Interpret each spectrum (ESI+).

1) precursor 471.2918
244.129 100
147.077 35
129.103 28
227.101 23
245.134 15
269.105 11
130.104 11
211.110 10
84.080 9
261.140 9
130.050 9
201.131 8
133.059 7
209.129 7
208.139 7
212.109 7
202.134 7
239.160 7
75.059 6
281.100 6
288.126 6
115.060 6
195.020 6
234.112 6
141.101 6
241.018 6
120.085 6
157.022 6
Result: Small ions: 129.103 C6H13N2O+, 84.080 C5H10N+. RT = 33 s

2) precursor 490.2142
203.102 100 C8H15N2O4+
217.082 36 C8H13N2O5+
189.086 21 C7H13N2O4+
218.086 9
288.122 9 C16H18NO4+
199.067 9
171.074 8
129.066 8 C5H9N2O2+
244.092 8 C9H14N3O5+
204.106 8
274.137 7 C11H20N3O5+
229.155 7 C11H21N2O3+
216.096 7 C8H14N3O4+
323.093 6
236.200 6 C15H26NO+
293.169 5 C12H25N2O6+
155.081 5 C7H11N2O2+
110.076 5
130.066 5 C9H8N+
231.121 5 C11H19O5+
251.087 5 C8H15N2O7+
291.099 5
116.033 5
204.158 5 C10H22NO3+
286.138 5 C12H20N3O5+
143.120 5
211.141 5
280.157 5
Result: Best ion formula, uncertain: C19H32N5O10+. RT = 41 s

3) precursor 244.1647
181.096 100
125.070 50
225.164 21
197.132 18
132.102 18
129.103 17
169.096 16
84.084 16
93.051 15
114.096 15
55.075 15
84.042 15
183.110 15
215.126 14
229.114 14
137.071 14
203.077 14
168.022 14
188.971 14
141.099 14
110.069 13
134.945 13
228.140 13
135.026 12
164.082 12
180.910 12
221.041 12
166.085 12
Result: Small ions: 129.103 C6H13N2O+. Candidate ion formulas, none certain: C11H22N3O3+ (38% of fragment height). RT = 75 s

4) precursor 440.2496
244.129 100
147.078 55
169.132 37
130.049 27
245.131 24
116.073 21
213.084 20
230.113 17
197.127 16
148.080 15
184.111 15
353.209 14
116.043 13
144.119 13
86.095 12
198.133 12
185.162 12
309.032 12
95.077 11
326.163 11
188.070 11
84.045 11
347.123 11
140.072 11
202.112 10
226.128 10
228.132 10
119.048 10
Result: Small ions: 86.095 C5H12N+, 84.045 C4H6NO+. RT = 99 s

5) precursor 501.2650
203.102 100
157.134 60 C8H17N2O+
188.069 39 C11H10NO2+
185.128 39 C9H17N2O2+
198.086 30 C8H12N3O3+
86.096 25 C5H12N+
184.114 24
335.090 22
283.092 21 C12H15N2O6+
110.071 20 C5H8N3+
204.100 19 C12H14NO2+
301.115 19
241.083 18
116.074 16
195.078 14
254.161 14 C11H20N5O2+
158.095 14 C11H12N+
143.118 14 C7H15N2O+
186.142 14
172.061 13
259.828 13
140.102 13
231.108 13 C8H15N4O4+
282.115 13
111.059 13
242.085 13
269.158 13
299.176 12 C18H23N2O2+
Result: Likely formula C21H36N6O8 ([M+H]+, ion C21H37N6O8+). Class: Polypeptides. This scan alone may not settle the call. RT = 148 s

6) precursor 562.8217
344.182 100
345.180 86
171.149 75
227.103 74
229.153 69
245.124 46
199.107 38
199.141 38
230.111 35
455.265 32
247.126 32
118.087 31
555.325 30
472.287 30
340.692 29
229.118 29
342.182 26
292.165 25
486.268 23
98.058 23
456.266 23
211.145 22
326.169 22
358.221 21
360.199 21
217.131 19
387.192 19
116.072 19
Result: Small ions: 118.087 C5H12NO2+. RT = 252 s

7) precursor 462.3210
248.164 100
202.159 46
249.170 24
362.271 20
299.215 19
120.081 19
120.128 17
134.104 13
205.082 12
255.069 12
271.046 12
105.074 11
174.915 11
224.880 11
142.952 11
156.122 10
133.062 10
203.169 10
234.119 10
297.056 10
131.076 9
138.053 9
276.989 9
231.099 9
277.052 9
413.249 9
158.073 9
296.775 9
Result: Small ions: 120.081 C8H10N+. Often a marker: 120.081 (phenylalanine immonium); isomers are possible. RT = 340 s

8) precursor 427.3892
324.325 100 C21H42NO+
325.333 40
132.101 12 C6H14NO2+
154.136 9
91.054 8 C7H7+
86.096 8 C5H12N+
324.400 8
328.166 7
55.971 7
189.209 7
222.943 7
126.126 7
322.216 7
279.237 7
249.257 6 C18H33+
266.085 6
137.128 6
224.931 6
267.263 6
84.080 6 C5H10N+
165.086 6
411.203 6
82.067 6
118.070 6
145.102 5 C11H13+
326.325 5
287.001 5
164.932 5
Result: Best ion formula, uncertain: C25H51N2O3+. RT = 444 s.
Chance of each structure for C25H50N2O3 [M+H]+: carboxymethyl-dimethyl-[3-(octadecanoylamino)propyl]azanium, CCCCCCCCCCCCCCCCCC(=O)NCCC[N+](C)(C)CC(=O)[O-] (0.38) | CC(C)CCCCCCCCCCCCCCC(=O)NCCC[N+](C)(C)CC(=O)[O-] (0.03) | not listed (0.59)

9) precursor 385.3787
324.326 100 C21H42NO+ loss of C2H7NO
326.330 17
117.043 15
325.330 15
254.130 12
324.277 12
324.392 12
85.102 11 C6H13+
267.263 11
271.030 10
81.072 10
313.162 10
154.942 9
213.061 9
220.079 8
258.921 8
311.290 8
107.086 7 C8H11+
214.095 7
327.076 7
329.197 7
330.290 7
383.312 7
165.166 6
338.736 6
239.097 6
152.067 5
383.352 5
Result: Tentatively N,N-dimethyl-3-(octadecanoylamino)propan-1-amine oxide, CCCCCCCCCCCCCCCCCC(=O)NCCC[N+](C)(C)[O-] or a related isomer (C23H48N2O2, [M+H]+). Class: Fatty Acyls. This scan alone may not settle the call. RT = 463 s.
Chance of each structure for C23H48N2O2 [M+H]+: N,N-dimethyl-3-(octadecanoylamino)propan-1-amine oxide, CCCCCCCCCCCCCCCCCC(=O)NCCC[N+](C)(C)[O-] (0.54) | CC(C)CCCCCCCCCCCCCCC(=O)NCCC[N+](C)(C)[O-] (0.05) | not listed (0.41)

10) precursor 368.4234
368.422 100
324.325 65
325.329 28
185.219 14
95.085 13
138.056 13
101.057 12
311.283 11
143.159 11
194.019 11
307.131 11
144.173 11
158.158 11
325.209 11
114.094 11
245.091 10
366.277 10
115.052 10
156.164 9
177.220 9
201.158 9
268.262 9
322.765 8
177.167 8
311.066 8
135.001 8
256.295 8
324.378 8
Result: Best ion formula, uncertain: C25H54N+. This scan alone may not settle the call. Much of the strong signal is not assigned to this ion. RT = 496 s

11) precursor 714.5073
577.520 100 C37H69O4+
575.491 36
109.103 22
95.089 21
176.064 19
265.255 18
97.106 13
195.000 13
164.009 13 C4H7NO4P+
199.141 12
335.251 12
133.086 12
367.209 12
367.925 12
120.967 11 C2H2O4P+
576.503 11
551.505 11
162.908 11
254.066 11
344.952 11
165.164 11 C12H21+
155.145 10
524.470 10
672.454 10 C36H67NO8P+ loss of C3H6
163.145 10
222.231 10
313.275 10
333.289 10
Result: A weak lead: PE 34:3, C39H72NO8P, [M+H]+. RT = 498 s

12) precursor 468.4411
368.352 100 C23H46NO2+
311.291 82 C20H39O2+
468.444 46 precursor
312.296 36
369.355 34
102.090 23 C5H12NO+
328.321 17 C20H42NO2+
140.072 17
85.064 13 C5H9O+
81.068 12 C6H9+
324.844 12
86.071 11
132.985 11
335.867 11
234.161 11
313.997 11
325.223 11
329.330 10
126.948 10
313.303 10
397.171 10
319.239 9
235.160 9
312.358 9
412.389 9
202.215 9 C12H28NO+
369.281 9
377.211 9
Result: Best ion formula, uncertain: C29H58NO3+. RT = 502 s.
Chance of each structure for C29H57NO3 [M+H]+: CCCCCCCCCCCCCCCCCC(=O)OCCN1C(C)(C)CC(O)CC1(C)C (0.10) | not listed (0.90)

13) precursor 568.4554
368.351 100 C23H46NO2+
311.292 36 C20H39O2+
369.354 28
568.455 24 precursor
394.368 15 C25H48NO2+
123.116 15 C9H15+
353.264 8
241.139 7
155.901 7
177.196 5
95.086 5 C7H11+
101.025 5
328.317 5
262.178 5 C16H24NO2+
215.181 5
301.978 5
370.361 5
366.158 5
282.286 5
394.414 5
426.359 5 C25H48NO4+
149.137 4
386.295 4
79.053 4 C6H7+
312.295 4
565.368 4
102.093 4
437.248 4
Result: Likely formula C33H61NO6 ([M+H]+, ion C33H62NO6+). RT = 507 s.
Chance of each structure for C33H61NO6 [M+H]+: CCCCCCCCCCCCCCCCCC(=O)OCCN1C(C)(C)CC(OC(=O)CCC(=O)O)CC1(C)C (in silico) (0.21) | not listed (0.79)

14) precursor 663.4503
333.238 100
551.324 63 C34H48O4P+
334.240 40
496.275 39
495.266 37 C30H40O4P+
607.391 26 C38H56O4P+ loss of C4H8
663.458 26 precursor
335.250 18
552.328 17
608.395 17
439.203 17 C26H32O4P+
524.473 13
341.346 13
261.085 12
221.168 11
112.077 11
333.308 11
279.183 11
383.136 11
500.435 11
564.508 10
95.087 10
117.091 10
283.267 10
379.314 10
499.240 10
214.008 10
288.186 10
Result: Best ion formula, uncertain: C42H64O4P+. Class: Organic phosphoric acids and derivatives. RT = 508 s

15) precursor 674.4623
323.185 100 C18H27O5+
267.124 86
471.237 32
433.186 31 C23H29O8+
527.300 31
415.171 28
528.304 20
324.183 19
489.250 18 C27H37O8+
268.126 17
545.305 13 C31H45O8+
465.345 13
219.173 12 C15H23O+
220.194 12
472.234 10
434.188 9
245.063 8 C10H13O7+
258.768 8
181.092 8
416.180 7
433.238 7
615.399 7
177.096 6
324.238 6 C15H34NO6+
107.047 6
310.887 6
347.289 6
151.147 6 C11H19+
Result: Ion formula C39H64NO8+; adduct and structure open. Class: Benzene and substituted derivatives. This scan alone may not settle the call. RT = 513 s

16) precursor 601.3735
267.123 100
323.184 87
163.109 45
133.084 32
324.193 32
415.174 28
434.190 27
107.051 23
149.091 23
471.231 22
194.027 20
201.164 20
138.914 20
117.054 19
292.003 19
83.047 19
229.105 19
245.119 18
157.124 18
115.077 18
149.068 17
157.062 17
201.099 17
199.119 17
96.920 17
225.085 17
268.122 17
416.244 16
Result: Best ion formula, uncertain: C35H53O8+. This scan alone may not settle the call. Much of the strong signal is not assigned to this ion. RT = 514 s

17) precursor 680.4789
607.391 100 C38H56O4P+ loss of C4H11N
495.266 94 C30H40O4P+
551.331 88 C34H48O4P+
663.458 80
439.198 53 C26H32O4P+
496.270 41
552.329 39
252.131 26
608.389 25 C37H55NO4P+ loss of C5H12
240.118 24
135.013 24
587.856 24
118.074 22
497.284 22 C30H42O4P+
553.343 22 C34H50O4P+
305.193 22
251.125 21
355.228 21
665.502 20
594.415 20
330.196 19
467.196 19
420.233 18
579.523 18
336.902 17
677.509 17
252.879 16
313.296 16
Result: Best ion formula, uncertain: C42H67NO4P+. RT = 519 s

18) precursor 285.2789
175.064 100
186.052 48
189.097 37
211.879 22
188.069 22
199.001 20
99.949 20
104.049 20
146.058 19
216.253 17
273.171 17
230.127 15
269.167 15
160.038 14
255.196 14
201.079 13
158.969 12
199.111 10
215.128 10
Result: Best ion formula, uncertain: C18H37O2+. Much of the strong signal is not assigned to this ion. RT = 536 s

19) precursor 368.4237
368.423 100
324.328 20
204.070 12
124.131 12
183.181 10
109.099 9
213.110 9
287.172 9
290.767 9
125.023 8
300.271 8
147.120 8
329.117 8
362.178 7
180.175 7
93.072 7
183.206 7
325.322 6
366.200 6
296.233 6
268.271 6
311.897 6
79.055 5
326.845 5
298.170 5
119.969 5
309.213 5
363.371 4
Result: Best ion formula, uncertain: C25H54N+. This scan alone may not settle the call. RT = 544 s

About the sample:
Organism listed for the study: Homo sapiens
MS platform: maXis
Preparation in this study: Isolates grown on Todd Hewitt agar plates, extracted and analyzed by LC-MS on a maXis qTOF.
Medium: Todd Hewitt agar
Material: clinical isolate from cystic fibrosis patient
Data set: CF Strains Todd Hewitt Agar
Keywords: Cystic fibrosis, bacterial isolates
